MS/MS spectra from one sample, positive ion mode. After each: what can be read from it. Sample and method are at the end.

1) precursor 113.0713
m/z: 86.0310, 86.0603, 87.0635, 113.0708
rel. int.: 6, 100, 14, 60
ann: -, C4H8NO+ (HCN lost), -, precursor
Result: C5H9N2O+; most likely C5H8N2O as [M+H]+. No structure assigned. Estimated probability 0.87. Retention 1.1 min.

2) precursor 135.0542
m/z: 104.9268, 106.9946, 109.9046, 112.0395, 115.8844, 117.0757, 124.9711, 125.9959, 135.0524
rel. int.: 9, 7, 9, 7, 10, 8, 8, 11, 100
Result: Ion formula C5H8N2NaO+; adduct and structure open. This ion alone may not settle the call. Retention 0.8 min.

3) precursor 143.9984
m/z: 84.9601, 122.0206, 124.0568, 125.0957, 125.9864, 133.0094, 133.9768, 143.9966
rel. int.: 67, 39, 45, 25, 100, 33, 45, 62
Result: Likely inorganic or metal-containing ion. A better scan would help confirm this. Estimated probability 0.63. Retention 1.0 min.

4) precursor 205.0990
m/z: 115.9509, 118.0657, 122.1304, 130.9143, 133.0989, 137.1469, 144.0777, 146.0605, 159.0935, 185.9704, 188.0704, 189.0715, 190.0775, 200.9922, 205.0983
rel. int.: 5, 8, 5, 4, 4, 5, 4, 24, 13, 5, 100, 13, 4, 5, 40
ann: -, C8H8N+ (piece *c1c[nH]c2ccccc12), -, -, -, -, -, C9H8NO+ (C2H5NO lost), -, -, C11H10NO2+ (NH3 lost), -, -, -, precursor
Result: [M+H]+ of C11H12N2O2, probably Tryptophan, NC(Cc1c[nH]c2ccccc12)C(=O)O. Class: Indoles and derivatives. A better scan would help confirm this. Estimated probability 0.72. Retention 0.9 min.
Candidates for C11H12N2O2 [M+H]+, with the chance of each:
0.72 Tryptophan, NC(Cc1c[nH]c2ccccc12)C(=O)O
0.28 something else

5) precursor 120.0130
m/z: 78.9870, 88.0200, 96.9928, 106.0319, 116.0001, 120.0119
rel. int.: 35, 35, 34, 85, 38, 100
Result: Ion formula probably C3H6NO2S+. A better scan would help confirm this. Some main peaks are unassigned, so the spectrum may be mixed. Retention 1.1 min.

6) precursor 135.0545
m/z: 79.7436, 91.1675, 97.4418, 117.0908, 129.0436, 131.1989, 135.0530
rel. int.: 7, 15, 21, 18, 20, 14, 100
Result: Ion formula C5H8N2NaO+; adduct and structure open. This ion alone may not settle the call. Retention 0.8 min.

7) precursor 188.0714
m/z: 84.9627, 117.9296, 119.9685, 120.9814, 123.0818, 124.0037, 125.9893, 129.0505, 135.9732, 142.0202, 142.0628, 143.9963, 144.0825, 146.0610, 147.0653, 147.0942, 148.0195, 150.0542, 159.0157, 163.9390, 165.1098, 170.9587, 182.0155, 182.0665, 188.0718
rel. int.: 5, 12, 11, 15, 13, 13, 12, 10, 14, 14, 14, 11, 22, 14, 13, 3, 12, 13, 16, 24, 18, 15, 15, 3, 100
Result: Ion formula C11H10NO2+; adduct and structure open. A better scan would help confirm this. Some main peaks are unassigned, so the spectrum may be mixed. Retention 1.0 min.

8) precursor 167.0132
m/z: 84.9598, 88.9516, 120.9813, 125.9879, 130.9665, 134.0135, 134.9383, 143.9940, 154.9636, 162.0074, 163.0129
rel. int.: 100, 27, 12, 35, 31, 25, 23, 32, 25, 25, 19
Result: Probably not a sample metabolite as such: calcium adduct ion, CaC5H7N2O2+. A better scan would help confirm this. Estimated probability 0.75. Retention 1.1 min.

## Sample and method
Species: Homo sapiens
MS platform: maXis
Sample: clinical group: healthy; method: C18 reverse phase, ESI positive, maXis; material: hand skin swab; extract: ethanol-water (1:1)
Title: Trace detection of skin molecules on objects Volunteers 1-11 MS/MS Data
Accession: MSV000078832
